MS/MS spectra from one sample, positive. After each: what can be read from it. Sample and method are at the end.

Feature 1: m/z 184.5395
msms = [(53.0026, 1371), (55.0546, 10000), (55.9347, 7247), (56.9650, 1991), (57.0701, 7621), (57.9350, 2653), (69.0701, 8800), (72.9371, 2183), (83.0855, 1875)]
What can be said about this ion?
No confident formula. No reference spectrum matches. RT = 11 s

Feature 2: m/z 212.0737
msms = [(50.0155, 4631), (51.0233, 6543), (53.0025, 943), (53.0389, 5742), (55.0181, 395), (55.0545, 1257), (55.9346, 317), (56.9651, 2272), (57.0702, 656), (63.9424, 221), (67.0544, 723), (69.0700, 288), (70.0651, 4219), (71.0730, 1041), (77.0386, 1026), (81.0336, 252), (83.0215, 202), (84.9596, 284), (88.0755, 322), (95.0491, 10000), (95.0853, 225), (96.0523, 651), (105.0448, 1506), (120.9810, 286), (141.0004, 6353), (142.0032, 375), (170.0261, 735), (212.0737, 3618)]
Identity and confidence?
Tentative composition C10H14NO2S+. Estimated probability 0.54. RT = 11 s.
Chance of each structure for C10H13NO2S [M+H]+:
- 1-(benzenesulfonyl)pyrrolidine, O=S(=O)(c1ccccc1)N1CCCC1: 0.44
- none of these: 0.56
Assigned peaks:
- 50.0155 C4H2+•
- 51.0233 C4H3+
- 53.0025 C3HO+
- 53.0389 C4H5+
- 55.0545 C4H7+
- 57.0702 C4H9+
- 67.0544 C5H7+
- 70.0651 C4H8N+
- 77.0386 C6H5+
- 95.0491 C6H7O+
- 141.0004 C6H5O2S+
- 170.0261 C7H8NO2S+
- 212.0737 C10H14NO2S+ (precursor)

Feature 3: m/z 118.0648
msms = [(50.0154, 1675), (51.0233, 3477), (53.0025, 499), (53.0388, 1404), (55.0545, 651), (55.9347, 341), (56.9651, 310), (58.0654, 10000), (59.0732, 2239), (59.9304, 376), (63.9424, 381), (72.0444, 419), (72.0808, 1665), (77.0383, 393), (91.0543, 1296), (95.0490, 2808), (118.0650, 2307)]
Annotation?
The ion is C8H8N+. RT = 12 s

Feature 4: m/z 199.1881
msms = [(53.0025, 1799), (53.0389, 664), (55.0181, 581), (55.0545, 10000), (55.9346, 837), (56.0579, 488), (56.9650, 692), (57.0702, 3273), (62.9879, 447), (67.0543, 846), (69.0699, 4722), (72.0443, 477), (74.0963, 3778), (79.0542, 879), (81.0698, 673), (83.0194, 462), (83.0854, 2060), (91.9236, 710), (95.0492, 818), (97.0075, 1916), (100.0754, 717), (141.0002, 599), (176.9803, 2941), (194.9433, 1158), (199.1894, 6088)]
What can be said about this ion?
Low-mass fragments fit 74.0963 C4H12N+. No confident formula. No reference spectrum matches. RT = 12 s

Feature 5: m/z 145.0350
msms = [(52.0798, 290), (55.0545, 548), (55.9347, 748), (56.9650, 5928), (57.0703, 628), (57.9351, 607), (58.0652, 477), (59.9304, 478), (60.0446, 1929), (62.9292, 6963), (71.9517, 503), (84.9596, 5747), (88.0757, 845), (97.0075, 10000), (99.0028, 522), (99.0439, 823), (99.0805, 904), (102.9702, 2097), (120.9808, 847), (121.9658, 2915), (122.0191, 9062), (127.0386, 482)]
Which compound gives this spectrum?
Low-mass fragments fit 99.0439 C5H7O2+. No confident formula. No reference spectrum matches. RT = 12 s

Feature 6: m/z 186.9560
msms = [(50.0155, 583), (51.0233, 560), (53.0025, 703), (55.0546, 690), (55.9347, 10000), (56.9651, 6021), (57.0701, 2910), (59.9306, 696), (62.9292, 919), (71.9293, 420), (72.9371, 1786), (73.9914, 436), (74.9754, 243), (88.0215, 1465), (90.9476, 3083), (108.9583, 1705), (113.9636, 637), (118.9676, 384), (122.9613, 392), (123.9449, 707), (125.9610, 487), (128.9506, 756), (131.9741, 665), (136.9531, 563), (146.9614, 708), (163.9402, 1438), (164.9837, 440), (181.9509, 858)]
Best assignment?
Likely inorganic or metal-containing ion. Estimated probability 0.80. RT = 13 s

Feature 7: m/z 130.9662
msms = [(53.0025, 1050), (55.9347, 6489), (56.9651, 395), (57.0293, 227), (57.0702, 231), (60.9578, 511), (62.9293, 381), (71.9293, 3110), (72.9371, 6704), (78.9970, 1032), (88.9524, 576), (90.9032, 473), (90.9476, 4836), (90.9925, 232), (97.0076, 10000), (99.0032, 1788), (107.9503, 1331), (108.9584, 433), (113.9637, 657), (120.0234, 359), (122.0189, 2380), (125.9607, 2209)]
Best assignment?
Likely inorganic or metal-containing ion. Estimated probability 0.80. RT = 13 s

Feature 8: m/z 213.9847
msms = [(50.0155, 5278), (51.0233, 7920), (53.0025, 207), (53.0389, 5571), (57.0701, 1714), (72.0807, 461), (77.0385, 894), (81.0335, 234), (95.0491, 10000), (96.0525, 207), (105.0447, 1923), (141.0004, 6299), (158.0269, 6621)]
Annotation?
No confident formula. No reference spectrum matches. RT = 13 s

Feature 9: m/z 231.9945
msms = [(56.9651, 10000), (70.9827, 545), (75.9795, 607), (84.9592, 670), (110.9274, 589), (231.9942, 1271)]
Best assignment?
Likely inorganic or metal-containing ion. This scan alone may not settle the call. Estimated probability 0.78. RT = 13 s

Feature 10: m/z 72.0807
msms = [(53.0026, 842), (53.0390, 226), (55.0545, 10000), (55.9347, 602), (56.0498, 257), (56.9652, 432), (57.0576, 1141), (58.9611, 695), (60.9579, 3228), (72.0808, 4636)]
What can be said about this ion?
Ion C4H10N+, likely [M+H]+ of C4H9N; structure open. Estimated probability 0.99. RT = 14 s.
Chance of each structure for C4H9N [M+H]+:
- Pyrrolidine, C1CCNC1: 0.12
- 2,3-dimethylaziridine, CC1NC1C: 0.04
- 2,2-dimethylaziridine, CC1(C)CN1: 0.04
- butan-2-imine, CCC(C)=N: 0.03
- none of these: 0.77
Assigned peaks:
- 55.0545 C4H7+
- 72.0808 C4H10N+ (precursor)

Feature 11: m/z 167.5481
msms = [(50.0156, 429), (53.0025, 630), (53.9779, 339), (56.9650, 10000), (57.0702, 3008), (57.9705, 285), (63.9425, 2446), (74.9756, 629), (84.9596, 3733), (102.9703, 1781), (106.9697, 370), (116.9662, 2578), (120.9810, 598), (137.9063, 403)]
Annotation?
Likely inorganic or metal-containing ion. Estimated probability 0.80. RT = 14 s

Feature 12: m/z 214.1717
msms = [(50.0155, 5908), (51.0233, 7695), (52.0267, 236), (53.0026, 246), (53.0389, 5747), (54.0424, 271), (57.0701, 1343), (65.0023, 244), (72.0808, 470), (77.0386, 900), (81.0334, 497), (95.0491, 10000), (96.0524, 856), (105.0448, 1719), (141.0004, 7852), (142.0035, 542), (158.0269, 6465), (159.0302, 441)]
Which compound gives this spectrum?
No confident formula. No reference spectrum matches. RT = 14 s

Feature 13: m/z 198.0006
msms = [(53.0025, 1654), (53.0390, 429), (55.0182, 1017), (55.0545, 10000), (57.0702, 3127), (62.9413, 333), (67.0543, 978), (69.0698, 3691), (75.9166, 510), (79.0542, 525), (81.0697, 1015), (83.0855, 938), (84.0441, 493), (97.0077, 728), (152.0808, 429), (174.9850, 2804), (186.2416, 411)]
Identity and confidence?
No confident formula. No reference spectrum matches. RT = 15 s

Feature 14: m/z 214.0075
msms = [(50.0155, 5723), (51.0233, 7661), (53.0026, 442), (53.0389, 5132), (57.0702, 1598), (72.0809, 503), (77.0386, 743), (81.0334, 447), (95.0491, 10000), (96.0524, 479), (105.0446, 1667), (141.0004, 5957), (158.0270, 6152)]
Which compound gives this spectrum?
No confident formula. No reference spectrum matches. RT = 15 s

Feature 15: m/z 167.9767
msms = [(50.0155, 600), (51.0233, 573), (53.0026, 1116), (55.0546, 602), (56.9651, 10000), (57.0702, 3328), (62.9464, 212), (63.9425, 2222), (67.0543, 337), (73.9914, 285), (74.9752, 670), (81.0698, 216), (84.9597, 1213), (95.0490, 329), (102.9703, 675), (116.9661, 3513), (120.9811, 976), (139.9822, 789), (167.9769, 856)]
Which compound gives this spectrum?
Likely inorganic or metal-containing ion. Estimated probability 0.80. RT = 17 s

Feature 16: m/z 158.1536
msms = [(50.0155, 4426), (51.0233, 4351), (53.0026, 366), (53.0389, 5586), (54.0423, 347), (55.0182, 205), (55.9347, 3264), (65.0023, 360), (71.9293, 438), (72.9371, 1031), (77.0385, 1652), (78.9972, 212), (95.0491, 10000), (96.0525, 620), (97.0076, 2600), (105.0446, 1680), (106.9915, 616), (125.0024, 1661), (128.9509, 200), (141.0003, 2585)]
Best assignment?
Tentative composition C9H20NO+. This spectrum alone may not be enough to confirm it. Some main peaks are unassigned, so the spectrum may be mixed. RT = 17 s

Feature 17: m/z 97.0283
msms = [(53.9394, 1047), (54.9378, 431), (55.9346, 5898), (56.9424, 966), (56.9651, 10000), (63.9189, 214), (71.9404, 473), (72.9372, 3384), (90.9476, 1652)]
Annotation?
Likely inorganic or metal-containing ion. Estimated probability 0.80. RT = 18 s

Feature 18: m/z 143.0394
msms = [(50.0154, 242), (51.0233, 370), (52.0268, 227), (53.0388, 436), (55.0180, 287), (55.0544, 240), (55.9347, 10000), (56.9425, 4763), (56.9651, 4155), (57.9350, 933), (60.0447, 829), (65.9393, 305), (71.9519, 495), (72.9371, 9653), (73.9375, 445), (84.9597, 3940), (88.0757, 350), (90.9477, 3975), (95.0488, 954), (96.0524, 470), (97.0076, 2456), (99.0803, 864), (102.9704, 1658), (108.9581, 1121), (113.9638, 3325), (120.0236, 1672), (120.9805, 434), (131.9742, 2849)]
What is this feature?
No confident formula. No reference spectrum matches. RT = 19 s

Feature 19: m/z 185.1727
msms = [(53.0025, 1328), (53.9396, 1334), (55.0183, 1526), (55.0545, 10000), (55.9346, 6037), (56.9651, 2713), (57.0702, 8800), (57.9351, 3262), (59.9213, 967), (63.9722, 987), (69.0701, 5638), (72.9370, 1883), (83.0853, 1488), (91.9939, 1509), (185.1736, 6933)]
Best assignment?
The ion is C11H22NO+. What was isolated is the M+1 isotope of that ion. Estimated probability 0.96. RT = 19 s

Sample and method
Source: Homo sapiens
Acquired on: Q Exactive
Run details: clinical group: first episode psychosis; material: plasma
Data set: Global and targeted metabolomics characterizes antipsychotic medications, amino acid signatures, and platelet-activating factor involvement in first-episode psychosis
